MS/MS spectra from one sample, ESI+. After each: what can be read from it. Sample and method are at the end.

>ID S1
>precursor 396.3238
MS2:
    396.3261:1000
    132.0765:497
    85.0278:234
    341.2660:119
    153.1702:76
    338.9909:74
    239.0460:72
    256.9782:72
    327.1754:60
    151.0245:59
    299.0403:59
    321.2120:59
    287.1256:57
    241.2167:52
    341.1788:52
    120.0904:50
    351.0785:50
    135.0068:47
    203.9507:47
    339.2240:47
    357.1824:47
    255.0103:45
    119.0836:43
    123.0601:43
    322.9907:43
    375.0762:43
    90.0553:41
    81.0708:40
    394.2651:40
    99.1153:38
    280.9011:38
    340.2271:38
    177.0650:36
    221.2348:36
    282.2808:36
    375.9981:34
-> Tentative composition C22H42N3O3+. (p = 0.53). Retention 4.6 min.
Peak formulas, by exact mass: 81.0708 C6H9+; 90.0553 C3H8NO2+; 132.0765 C4H10N3O2+; 241.2167 C15H29O2+; 282.2808 C18H36NO+; 396.3261 C22H42N3O3+ (precursor)

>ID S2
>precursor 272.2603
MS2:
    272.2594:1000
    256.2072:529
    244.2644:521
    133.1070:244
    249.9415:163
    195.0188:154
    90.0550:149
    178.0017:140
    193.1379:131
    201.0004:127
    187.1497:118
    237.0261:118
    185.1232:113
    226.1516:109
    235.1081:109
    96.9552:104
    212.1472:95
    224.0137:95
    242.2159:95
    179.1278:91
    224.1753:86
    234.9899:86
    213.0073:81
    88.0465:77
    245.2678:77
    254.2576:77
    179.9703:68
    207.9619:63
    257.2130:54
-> Tentative composition C16H34NO2+. Much of the strong signal is not assigned to this ion. Retention 4.6 min.

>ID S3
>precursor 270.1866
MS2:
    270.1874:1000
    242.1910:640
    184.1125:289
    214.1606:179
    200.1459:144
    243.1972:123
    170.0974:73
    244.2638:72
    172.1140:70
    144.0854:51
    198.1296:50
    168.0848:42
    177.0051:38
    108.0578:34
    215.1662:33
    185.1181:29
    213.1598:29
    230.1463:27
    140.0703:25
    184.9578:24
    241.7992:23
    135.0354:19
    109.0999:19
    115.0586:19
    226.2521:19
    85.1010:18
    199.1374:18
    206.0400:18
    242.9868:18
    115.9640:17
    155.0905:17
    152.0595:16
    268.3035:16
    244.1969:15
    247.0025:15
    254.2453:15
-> Tentative composition C18H24NO+. This scan alone may not settle the call. (p = 0.85). Retention 4.7 min.
Peak formulas, by exact mass: 170.0974 C12H12N+; 172.1140 C12H14N+ (loss of C6H10O); 184.1125 C13H14N+ (loss of C5H10O); 198.1296 C14H16N+ (loss of C4H8O); 214.1606 C15H20N+ (loss of C3H4O); 242.1910 C17H24N+ (loss of CO); 270.1874 C18H24NO+ (precursor)

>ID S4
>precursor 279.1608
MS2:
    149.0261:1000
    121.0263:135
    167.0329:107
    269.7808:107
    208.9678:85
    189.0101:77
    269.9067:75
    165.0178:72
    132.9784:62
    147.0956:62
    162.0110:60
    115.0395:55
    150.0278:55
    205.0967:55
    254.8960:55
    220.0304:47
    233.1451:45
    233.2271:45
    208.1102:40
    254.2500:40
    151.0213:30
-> Likely formula C16H22O4 ([M+H]+, ion C16H23O4+). Much of the strong signal is not assigned to this ion. Retention 4.7 min.

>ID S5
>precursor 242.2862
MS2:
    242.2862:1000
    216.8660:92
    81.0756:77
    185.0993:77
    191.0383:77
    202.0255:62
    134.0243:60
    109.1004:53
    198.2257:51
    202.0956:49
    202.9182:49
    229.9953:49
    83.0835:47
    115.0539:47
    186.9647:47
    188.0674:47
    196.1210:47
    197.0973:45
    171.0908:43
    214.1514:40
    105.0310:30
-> Tentative composition C16H36N+. This scan alone may not settle the call. Retention 4.8 min.

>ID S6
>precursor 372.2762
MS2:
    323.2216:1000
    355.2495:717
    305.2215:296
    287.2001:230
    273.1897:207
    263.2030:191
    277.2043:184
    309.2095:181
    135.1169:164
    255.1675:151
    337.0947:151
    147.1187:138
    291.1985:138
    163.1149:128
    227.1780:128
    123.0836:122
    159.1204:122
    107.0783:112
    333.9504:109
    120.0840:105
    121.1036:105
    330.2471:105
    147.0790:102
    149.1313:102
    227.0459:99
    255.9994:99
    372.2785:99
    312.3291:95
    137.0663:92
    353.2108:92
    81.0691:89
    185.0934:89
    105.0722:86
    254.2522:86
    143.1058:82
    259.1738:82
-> Tentative composition C20H38NO5+. (p = 0.87). Retention 4.9 min.
Peak formulas, by exact mass: 135.1169 C10H15+; 147.1187 C11H15+; 263.2030 C17H27O2+; 277.2043 C17H27NO2+•; 287.2001 C19H27O2+ (loss of CH11NO3); 291.1985 C18H27O3+ (loss of C2H11NO2); 309.2095 C18H29O4+ (loss of C2H9NO); 323.2216 C19H31O4+ (loss of CH7NO); 355.2495 C20H35O5+ (loss of NH3); 372.2785 C20H38NO5+ (precursor)

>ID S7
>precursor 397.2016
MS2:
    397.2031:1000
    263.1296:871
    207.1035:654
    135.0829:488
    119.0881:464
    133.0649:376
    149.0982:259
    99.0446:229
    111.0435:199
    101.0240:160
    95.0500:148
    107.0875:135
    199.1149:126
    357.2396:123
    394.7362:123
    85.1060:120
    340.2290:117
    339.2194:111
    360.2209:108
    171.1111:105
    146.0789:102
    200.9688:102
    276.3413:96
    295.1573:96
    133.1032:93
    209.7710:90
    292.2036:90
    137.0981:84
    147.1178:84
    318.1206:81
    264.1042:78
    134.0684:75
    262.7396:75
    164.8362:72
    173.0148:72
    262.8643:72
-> By mass alone: 147.1178 C11H15+, 101.0240 C4H5O3+, 95.0500 C6H7O+. Retention 4.9 min.

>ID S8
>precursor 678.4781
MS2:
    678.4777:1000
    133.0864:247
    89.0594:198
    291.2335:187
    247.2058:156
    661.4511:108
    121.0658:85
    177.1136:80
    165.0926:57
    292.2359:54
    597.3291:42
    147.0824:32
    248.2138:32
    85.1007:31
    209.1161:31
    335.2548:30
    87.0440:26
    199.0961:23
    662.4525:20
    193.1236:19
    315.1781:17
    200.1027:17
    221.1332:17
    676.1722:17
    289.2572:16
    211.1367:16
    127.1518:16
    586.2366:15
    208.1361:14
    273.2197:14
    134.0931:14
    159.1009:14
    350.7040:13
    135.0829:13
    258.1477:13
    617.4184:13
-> [M+NH4]+ of C35H64O11; a weak lead is CCCCCCCCCc1ccc(OCCOCCOCCOCCOCCOCCOCCOCCOCCOCCO)cc1 or something close to it. (p = 0.50). Retention 5.0 min.
Possible structures for C35H64O11 [M+NH4]+ (probability): CCCCCCCCCc1ccc(OCCOCCOCCOCCOCCOCCOCCOCCOCCOCCO)cc1: 0.27; CCCCCCC(C)(C)c1ccc(OCCOCCOCCOCCOCCOCCOCCOCCOCCOCCO)cc1: 0.16; CC(C)CC(C)CC(C)c1ccc(OCCOCCOCCOCCOCCOCCOCCOCCOCCOCCO)cc1: 0.04; none of these: 0.53
Peak formulas, by exact mass: 85.1007 C6H13+; 87.0440 C4H7O2+; 89.0594 C4H9O2+; 121.0658 C8H9O+; 133.0864 C6H13O3+; 165.0926 C10H13O2+; 177.1136 C8H17O4+; 193.1236 C12H17O2+; 221.1332 C17H17+; 247.2058 C17H27O+; 248.2138 C17H28O+•; 291.2335 C19H31O2+; 315.1781 C23H23O+; 661.4511 C35H65O11+ (loss of NH3); 678.4777 C35H68NO11+ (precursor)

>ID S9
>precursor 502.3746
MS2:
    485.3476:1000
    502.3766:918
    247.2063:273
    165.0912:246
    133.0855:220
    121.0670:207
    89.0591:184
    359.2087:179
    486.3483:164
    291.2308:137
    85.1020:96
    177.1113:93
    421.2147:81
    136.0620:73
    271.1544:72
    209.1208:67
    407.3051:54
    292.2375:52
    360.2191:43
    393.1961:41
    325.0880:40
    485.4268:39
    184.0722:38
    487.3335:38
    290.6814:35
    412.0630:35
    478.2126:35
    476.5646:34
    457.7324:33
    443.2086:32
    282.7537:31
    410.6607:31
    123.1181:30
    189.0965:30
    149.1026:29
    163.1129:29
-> Likely formula C27H48O7 ([M+NH4]+, ion C27H52NO7+). Class: Benzene and substituted derivatives. (p = 0.85). Retention 5.1 min.
Possible structures for C27H48O7 [M+NH4]+ (probability): CCCCCCC(C)(C)c1ccc(OCCOCCOCCOCCOCCOCCO)cc1: 0.13; CCCCCCCCCc1ccc(OCCOCCOCCOCCOCCOCCO)cc1: 0.12; none of these: 0.75
Peak formulas, by exact mass: 85.1020 C6H13+; 165.0912 C10H13O2+; 247.2063 C17H27O+; 271.1544 C14H23O5+; 359.2087 C18H31O7+; 485.3476 C27H49O7+ (loss of NH3); 502.3766 C27H52NO7+ (precursor)

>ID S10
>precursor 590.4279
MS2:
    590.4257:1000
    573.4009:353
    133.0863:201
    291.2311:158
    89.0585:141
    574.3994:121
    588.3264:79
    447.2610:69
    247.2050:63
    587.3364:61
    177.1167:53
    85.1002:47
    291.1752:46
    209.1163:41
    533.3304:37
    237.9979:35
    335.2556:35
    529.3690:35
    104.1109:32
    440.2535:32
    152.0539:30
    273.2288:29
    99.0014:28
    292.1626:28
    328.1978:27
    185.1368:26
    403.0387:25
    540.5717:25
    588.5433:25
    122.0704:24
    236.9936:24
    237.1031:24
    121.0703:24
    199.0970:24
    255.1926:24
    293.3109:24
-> Tentative composition C31H60NO9+. This scan alone may not settle the call. (p = 0.85). Retention 5.1 min.
Peak formulas, by exact mass: 177.1167 C11H15NO+•; 199.0970 C10H15O4+; 291.1752 C21H23O+; 328.1978 C13H30NO8+; 447.2610 C22H39O9+; 573.4009 C31H57O9+ (loss of NH3); 574.3994 C30H56NO9+ (loss of CH4); 590.4257 C31H60NO9+ (precursor)

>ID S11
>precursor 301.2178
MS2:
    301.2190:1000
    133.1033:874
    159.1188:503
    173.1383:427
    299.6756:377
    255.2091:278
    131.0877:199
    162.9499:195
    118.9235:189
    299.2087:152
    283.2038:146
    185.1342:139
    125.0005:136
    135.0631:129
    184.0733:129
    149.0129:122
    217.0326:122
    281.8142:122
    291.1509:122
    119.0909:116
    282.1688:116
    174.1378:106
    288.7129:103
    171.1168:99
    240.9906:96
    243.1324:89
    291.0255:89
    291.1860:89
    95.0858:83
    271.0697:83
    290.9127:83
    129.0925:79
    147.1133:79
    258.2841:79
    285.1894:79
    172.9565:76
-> Ion formula C20H29O2+; adduct and structure open. Much of the strong signal is not assigned to this ion. Retention 5.1 min.

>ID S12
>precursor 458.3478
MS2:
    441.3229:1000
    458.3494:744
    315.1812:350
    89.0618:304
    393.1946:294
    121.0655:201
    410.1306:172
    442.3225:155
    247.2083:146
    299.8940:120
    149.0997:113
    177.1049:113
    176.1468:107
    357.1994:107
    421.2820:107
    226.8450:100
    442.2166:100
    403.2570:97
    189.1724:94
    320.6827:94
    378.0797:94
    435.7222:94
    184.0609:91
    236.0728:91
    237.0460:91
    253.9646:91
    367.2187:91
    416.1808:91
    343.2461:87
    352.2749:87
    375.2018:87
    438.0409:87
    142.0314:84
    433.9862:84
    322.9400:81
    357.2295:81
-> Ion formula C25H48NO6+; adduct and structure open. This scan alone may not settle the call. Retention 5.1 min.

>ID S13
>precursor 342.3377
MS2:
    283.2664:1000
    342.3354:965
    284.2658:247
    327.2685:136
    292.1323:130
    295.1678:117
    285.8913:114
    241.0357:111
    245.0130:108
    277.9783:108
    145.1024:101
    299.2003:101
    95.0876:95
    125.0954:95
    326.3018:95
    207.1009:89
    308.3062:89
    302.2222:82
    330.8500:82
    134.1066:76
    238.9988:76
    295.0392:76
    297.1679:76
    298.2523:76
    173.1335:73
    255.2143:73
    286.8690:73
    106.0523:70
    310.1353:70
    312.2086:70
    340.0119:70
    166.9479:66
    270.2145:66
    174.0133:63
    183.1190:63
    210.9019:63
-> Unassigned. Retention 5.2 min.

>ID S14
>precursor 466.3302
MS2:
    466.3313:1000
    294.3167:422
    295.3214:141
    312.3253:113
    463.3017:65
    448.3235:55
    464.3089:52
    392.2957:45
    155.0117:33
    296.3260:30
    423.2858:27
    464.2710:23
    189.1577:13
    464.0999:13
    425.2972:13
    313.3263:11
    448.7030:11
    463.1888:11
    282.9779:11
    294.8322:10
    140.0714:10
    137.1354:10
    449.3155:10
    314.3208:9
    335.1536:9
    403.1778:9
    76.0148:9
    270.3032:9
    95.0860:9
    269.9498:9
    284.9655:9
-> Tentatively the lipid LPE O-18:1 (C23H48NO6P, [M+H]+). This scan alone may not settle the call. (p = 0.60). Retention 5.3 min.
Peak formulas, by exact mass: 155.0117 C3H8O5P+; 294.3167 C20H40N+; 392.2957 C20H43NO4P+ (loss of C3H6O2); 448.3235 C23H47NO5P+ (loss of H2O); 466.3313 C23H49NO6P+ (precursor)

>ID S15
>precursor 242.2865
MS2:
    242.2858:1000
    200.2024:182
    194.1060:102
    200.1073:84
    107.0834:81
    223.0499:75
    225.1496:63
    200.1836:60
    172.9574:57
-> Tentative composition C16H36N+. This scan alone may not settle the call. Retention 5.3 min.

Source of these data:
Organism or sample type: Mus musculus
MS platform: Bruker impact HD (Q-TOF)
This injection: time: embryonic day 17.5; material: maternal brain
Project: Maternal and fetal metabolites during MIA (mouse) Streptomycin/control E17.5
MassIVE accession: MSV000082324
